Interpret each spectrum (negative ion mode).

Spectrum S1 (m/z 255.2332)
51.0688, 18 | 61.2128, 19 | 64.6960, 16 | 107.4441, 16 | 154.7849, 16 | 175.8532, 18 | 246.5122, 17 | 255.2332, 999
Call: Best ion formula, uncertain: C16H31O2-. A better scan would help confirm this. Observed at 18.4 min. Collision energy 77.

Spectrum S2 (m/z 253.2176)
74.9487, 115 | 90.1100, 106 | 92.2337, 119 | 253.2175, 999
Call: The ion is C16H29O2-. A better scan would help confirm this. Observed at 18.4 min. Collision energy 77.

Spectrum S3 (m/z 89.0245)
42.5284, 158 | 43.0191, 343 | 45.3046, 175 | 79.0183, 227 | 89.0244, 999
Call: The ion is C3H5O3-. A better scan would help confirm this. Observed at 18.4 min. Collision energy 77.

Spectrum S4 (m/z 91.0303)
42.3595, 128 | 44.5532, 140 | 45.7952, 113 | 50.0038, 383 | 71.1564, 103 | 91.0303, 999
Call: The ion is C5H3N2-. A better scan would help confirm this. Observed at 18.4 min. Collision energy 77.

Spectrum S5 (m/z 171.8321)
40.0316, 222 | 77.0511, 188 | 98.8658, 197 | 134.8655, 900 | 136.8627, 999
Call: Likely inorganic or metal-containing ion. Observed at 18.4 min. Collision energy 77.

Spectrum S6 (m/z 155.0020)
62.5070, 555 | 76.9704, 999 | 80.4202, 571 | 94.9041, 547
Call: Best ion formula, uncertain: C3H7O5S-. A better scan would help confirm this. Observed at 18.4 min. Collision energy 77.

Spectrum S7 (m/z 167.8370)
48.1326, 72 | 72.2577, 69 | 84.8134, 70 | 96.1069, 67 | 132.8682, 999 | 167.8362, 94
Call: Likely inorganic or metal-containing ion. A better scan would help confirm this. Observed at 18.4 min. Collision energy 77.

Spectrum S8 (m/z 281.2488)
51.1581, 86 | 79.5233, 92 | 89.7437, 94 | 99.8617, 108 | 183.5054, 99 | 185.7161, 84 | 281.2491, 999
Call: The ion is C18H33O2-. A better scan would help confirm this. Observed at 18.4 min. Collision energy 77.

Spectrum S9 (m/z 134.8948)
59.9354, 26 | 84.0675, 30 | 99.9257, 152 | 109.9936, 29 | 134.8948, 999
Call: Likely inorganic or metal-containing ion. A better scan would help confirm this. Observed at 18.4 min. Collision energy 77.

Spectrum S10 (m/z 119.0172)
59.9673, 47 | 60.9751, 72 "CHOS-" | 76.9703, 451 "CHO2S-" | 94.9808, 43 | 101.0064, 77 "C4H5OS-" | 101.9244, 37 | 119.0172, 999 "C4H7O2S- (precursor)"
Call: Best ion formula, uncertain: C4H7O2S-. Likely class: Sulfonyls. Observed at 18.4 min. Collision energy 77.

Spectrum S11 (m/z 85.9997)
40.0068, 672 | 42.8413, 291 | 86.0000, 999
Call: The ion is CN3O2-. A better scan would help confirm this. Observed at 18.4 min. Collision energy 77.

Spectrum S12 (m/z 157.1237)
50.7912, 191 | 59.0139, 999 "C2H3O2-" | 68.8157, 200 | 157.1241, 546 "C9H17O2- (precursor)"
Call: C9H17O2-; most likely C9H18O2 as [M-H]-. No structure assigned. A better scan would help confirm this. The spectrum may be mixed. Observed at 18.4 min. Collision energy 77.
Possible structures for C9H18O2 [M-H]- (probability): Heptyl acetate, CCCCCCCOC(C)=O 26%; not listed 74%

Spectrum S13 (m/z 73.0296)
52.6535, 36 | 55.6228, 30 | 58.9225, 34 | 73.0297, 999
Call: Best ion formula, uncertain: C3H5O2-. A better scan would help confirm this. Observed at 18.5 min. Collision energy 77.

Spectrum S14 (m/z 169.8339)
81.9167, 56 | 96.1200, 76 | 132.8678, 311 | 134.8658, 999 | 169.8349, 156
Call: Likely inorganic or metal-containing ion. A better scan would help confirm this. Observed at 18.5 min. Collision energy 77.

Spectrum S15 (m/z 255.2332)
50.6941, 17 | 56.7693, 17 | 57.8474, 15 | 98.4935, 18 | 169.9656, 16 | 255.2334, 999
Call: The ion is C16H31O2-. A better scan would help confirm this. Observed at 18.5 min. Collision energy 77.

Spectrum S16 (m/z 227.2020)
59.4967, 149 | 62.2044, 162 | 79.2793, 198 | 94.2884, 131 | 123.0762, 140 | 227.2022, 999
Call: Best ion formula, uncertain: C14H27O2-. A better scan would help confirm this. Observed at 18.5 min. Collision energy 77.

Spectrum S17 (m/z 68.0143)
46.4548, 118 | 49.2442, 118 | 50.0037, 985 "C3N-" | 55.8949, 113 | 64.5653, 112 | 68.0143, 999 "C3H2NO- (precursor)"
Call: C3H2NO-; most likely C3H3NO as [M-H]-. No structure assigned. Observed at 18.5 min. Collision energy 77.

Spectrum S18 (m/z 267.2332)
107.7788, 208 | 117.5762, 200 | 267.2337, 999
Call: Best ion formula, uncertain: C17H31O2-. A better scan would help confirm this. Observed at 18.5 min. Collision energy 77.

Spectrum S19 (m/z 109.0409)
67.0304, 999 "C3H3N2-" | 82.7047, 336 | 109.0413, 960 "C5H5N2O- (precursor)"
Call: C5H5N2O-; most likely C5H6N2O as [M-H]-. No structure assigned. A better scan would help confirm this. Observed at 18.5 min. Collision energy 77.
Possible structures for C5H6N2O [M-H]- (probability): 1-Acetylimidazole, CC(=O)n1ccnc1 23%; N-(1-cyanoethenyl)acetamide, C=C(C#N)NC(C)=O 3%; not listed 74%

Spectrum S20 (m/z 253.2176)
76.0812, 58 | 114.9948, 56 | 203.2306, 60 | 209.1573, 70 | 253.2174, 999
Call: C16H29O2-; most likely C16H30O2 as [M-H]-. No structure assigned. Observed at 18.5 min. Collision energy 77.

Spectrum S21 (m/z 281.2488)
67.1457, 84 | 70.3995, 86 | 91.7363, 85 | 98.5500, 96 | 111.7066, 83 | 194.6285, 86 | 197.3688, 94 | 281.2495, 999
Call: Best ion formula, uncertain: C18H33O2-. A better scan would help confirm this. Observed at 18.5 min. Collision energy 77.

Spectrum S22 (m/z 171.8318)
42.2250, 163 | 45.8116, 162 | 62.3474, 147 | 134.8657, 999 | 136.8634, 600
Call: Likely inorganic or metal-containing ion. A better scan would help confirm this. Observed at 18.5 min. Collision energy 77.

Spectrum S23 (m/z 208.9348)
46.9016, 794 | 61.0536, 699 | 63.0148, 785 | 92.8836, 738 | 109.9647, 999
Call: Likely inorganic or metal-containing ion. Observed at 18.5 min. Collision energy 77.

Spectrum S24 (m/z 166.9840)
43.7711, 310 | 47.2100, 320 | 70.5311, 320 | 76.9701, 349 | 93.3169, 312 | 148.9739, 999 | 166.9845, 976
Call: Likely inorganic or metal-containing ion. Observed at 18.5 min. Collision energy 77.

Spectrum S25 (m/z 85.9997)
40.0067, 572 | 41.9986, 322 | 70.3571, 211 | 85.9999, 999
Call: The ion is CN3O2-. Observed at 18.5 min. Collision energy 77.

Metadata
Organism or sample type: Escherichia coli
Acquired on: Thermo Orbitrap Exploris 240
Dose: 4x MIC
Time: 0 h
Strain: clinical isolate
Material: bacterial cell pellet
Title: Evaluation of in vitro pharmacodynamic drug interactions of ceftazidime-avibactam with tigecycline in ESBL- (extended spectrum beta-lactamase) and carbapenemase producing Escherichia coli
